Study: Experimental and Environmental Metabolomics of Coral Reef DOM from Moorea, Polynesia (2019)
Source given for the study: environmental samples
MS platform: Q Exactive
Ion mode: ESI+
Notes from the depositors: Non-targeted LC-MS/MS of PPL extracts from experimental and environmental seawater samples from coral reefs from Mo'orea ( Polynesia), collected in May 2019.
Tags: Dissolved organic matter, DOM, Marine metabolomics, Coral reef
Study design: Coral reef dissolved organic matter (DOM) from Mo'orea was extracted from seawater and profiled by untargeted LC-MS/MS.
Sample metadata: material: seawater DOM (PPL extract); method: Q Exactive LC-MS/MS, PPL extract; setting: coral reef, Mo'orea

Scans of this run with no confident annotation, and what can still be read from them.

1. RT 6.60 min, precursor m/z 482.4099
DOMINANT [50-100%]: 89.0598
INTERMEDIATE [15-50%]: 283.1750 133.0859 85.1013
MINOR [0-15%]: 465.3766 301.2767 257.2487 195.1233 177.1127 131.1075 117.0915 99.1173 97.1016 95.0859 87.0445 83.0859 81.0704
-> Small ions: 133.0859 C6H13O3+, 131.1075 C7H15O2+, 99.1173 C7H15+, 95.0859 C7H11+, 89.0598 C4H9O2+, 87.0445 C4H7O2+, 85.1013 C6H13+, 83.0859 C6H11+. Often a marker: 133.0859 (polyethylene glycol unit), 89.0598 (polyethylene glycol unit); isomers are possible. No formula scored well. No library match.

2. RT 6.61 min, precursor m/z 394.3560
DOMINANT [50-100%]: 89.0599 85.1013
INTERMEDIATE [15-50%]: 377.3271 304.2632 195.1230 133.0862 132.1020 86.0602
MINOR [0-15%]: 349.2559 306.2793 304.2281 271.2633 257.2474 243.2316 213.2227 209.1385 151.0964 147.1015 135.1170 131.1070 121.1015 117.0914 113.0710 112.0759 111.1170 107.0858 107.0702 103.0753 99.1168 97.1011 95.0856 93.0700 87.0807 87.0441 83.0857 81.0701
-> Small ions: 133.0862 C6H13O3+, 132.1020 C6H14NO2+, 103.0753 C5H11O2+, 97.1011 C7H13+, 95.0856 C7H11+, 89.0599 C4H9O2+, 86.0602 C4H8NO+, 85.1013 C6H13+. Often a marker: 133.0862 (polyethylene glycol unit), 89.0599 (polyethylene glycol unit); isomers are possible. No formula scored well. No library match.

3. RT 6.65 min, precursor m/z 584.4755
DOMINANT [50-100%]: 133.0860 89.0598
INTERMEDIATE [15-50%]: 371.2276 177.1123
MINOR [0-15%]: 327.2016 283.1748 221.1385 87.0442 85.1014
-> Tentatively CCCCCCCCCCCCCCOCCOCCOCCOCCOCCOCCOCCOCCO or a related isomer (C30H62O9, [M+NH4]+).
Structure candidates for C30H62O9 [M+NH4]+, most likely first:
CCCCCCCCCCCCCCOCCOCCOCCOCCOCCOCCOCCOCCO: 0.63
other: 0.37

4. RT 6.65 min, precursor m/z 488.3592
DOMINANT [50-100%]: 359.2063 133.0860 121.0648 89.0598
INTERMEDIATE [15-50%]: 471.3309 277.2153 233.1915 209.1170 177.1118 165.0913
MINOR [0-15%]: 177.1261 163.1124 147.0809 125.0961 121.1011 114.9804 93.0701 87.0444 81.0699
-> Likely CC(C)(C)CC(C)(C)c1ccc(OCCOCCOCCOCCOCCOCCO)cc1 (C26H46O7, [M+NH4]+).
Structure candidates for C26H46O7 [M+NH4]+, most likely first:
CC(C)(C)CC(C)(C)c1ccc(OCCOCCOCCOCCOCCOCCO)cc1: 0.77
other: 0.23

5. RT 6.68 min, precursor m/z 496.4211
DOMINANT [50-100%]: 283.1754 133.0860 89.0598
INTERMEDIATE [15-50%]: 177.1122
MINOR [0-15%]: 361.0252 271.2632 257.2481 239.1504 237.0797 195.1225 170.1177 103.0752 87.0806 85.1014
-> Likely formula C26H54O7 ([M+NH4]+, ion C26H58NO7+).
Structure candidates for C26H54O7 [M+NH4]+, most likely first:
3,6,9,12,15,18-Hexaoxadotriacontan-1-ol, CCCCCCCCCCCCCCOCCOCCOCCOCCOCCOCCO: 0.30
CCCCCCCCCCCCC(C)OCCOCCOCCOCCOCCOCCO (in silico): 0.07
other: 0.63

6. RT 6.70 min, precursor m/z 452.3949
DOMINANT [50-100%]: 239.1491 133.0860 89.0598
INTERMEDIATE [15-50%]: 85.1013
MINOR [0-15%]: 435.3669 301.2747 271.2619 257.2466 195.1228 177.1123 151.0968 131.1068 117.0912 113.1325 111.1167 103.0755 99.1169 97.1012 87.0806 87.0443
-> Likely CCCCCCCCCCCCCCOCCOCCOCCOCCOCCO or a close isomer (C24H50O6, [M+NH4]+).
Structure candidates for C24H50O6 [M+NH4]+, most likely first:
CCCCCCCCCCCCCCOCCOCCOCCOCCOCCO: 0.73
other: 0.27

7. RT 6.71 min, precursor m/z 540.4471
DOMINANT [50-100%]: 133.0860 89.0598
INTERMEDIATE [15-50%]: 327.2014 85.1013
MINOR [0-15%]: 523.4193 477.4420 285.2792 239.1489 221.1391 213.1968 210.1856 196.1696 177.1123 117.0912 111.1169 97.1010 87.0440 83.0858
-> Tentatively CCCCCCCCCCCCCCOCCOCCOCCOCCOCCOCCOCCO or a related isomer (C28H58O8, [M+NH4]+).
Structure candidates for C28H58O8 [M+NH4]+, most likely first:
CCCCCCCCCCCCCCOCCOCCOCCOCCOCCOCCOCCO: 0.51
other: 0.49

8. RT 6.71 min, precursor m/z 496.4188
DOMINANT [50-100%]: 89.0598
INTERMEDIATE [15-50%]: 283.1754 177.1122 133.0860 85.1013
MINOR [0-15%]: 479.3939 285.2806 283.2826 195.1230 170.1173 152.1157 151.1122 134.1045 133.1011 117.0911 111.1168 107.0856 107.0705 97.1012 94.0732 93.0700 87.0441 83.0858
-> Tentatively 3,6,9,12,15,18-Hexaoxadotriacontan-1-ol, CCCCCCCCCCCCCCOCCOCCOCCOCCOCCOCCO or a related isomer (C26H54O7, [M+NH4]+).
Structure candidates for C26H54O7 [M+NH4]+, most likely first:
3,6,9,12,15,18-Hexaoxadotriacontan-1-ol, CCCCCCCCCCCCCCOCCOCCOCCOCCOCCOCCO: 0.34
other: 0.66

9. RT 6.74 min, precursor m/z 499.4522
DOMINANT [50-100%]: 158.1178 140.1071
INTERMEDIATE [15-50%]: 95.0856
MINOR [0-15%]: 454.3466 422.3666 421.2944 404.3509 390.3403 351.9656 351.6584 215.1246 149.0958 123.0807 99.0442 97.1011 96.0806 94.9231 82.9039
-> Small ions: 158.1178 C8H16NO2+, 140.1071 C8H14NO+, 123.0807 C8H11O+, 97.1011 C7H13+, 96.0806 C6H10N+, 95.0856 C7H11+. No formula scored well. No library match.

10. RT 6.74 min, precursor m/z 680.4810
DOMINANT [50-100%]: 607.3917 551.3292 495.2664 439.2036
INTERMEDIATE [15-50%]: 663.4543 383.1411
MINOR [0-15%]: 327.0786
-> Mass differences fit NH3 to 663.4543. Likely Tris(2,4-di-tert-butylphenyl)phosphate, CC(C)(C)c1ccc(OP(=O)(Oc2ccc(C(C)(C)C)cc2C(C)(C)C)Oc2ccc(C(C)(C)C)cc2C(C)(C)C)c(C(C)(C)C)c1 (C42H63O4P, [M+NH4]+).
Structure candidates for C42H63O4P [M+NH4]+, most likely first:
Tris(2,4-di-tert-butylphenyl)phosphate, CC(C)(C)c1ccc(OP(=O)(Oc2ccc(C(C)(C)C)cc2C(C)(C)C)Oc2ccc(C(C)(C)C)cc2C(C)(C)C)c(C(C)(C)C)c1: 0.85
other: 0.15

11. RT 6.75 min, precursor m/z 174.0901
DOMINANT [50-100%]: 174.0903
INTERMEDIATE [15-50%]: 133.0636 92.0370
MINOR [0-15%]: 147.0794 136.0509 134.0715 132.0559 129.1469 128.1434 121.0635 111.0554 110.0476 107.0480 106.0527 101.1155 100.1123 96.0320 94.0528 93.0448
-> Mass differences fit HCN to 147.0794. Small ions: 134.0715 C7H8N3+. No formula scored well. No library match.

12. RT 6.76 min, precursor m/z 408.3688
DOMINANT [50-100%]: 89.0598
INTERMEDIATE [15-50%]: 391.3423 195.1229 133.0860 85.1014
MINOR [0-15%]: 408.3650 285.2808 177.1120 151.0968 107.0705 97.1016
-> Mass differences fit NH3 to 391.3423. Tentatively 2-[2-[2-(2-tetradecoxyethoxy)ethoxy]ethoxy]ethanol, CCCCCCCCCCCCCCOCCOCCOCCOCCO or a related isomer (C22H46O5, [M+NH4]+).
Structure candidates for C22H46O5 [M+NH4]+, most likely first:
2-[2-[2-(2-tetradecoxyethoxy)ethoxy]ethoxy]ethanol, CCCCCCCCCCCCCCOCCOCCOCCOCCO: 0.54
other: 0.46

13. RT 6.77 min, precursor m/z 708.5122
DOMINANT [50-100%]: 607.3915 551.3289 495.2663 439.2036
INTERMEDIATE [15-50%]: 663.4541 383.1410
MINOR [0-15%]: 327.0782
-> Mass differences fit C2H7N to 663.4541. Ranked ion formulas (unconfirmed): C44H71NO4P+, score 0.11. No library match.

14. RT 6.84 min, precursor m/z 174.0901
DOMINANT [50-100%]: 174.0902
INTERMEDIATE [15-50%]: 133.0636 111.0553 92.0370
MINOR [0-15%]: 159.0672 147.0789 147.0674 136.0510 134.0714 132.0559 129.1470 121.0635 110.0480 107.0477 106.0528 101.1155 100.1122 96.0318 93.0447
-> Mass differences fit HCN to 147.0789. Small ions: 134.0714 C7H8N3+, 132.0559 C7H6N3+, 100.1122 C6H14N+. No formula scored well. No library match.

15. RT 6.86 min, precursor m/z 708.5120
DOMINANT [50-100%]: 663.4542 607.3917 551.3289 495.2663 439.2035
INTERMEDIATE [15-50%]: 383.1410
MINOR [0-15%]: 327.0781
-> Mass differences fit C2H7N to 663.4542. Ranked ion formulas (unconfirmed): C44H71NO4P+, score 0.12. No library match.

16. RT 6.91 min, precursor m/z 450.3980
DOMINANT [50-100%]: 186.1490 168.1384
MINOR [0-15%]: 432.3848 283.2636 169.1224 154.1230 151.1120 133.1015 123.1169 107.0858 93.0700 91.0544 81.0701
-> Small ions: 168.1384 C10H18NO+, 154.1230 C9H16NO+, 151.1120 C10H15O+, 133.1015 C10H13+, 93.0700 C7H9+, 81.0701 C6H9+. No formula scored well. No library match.
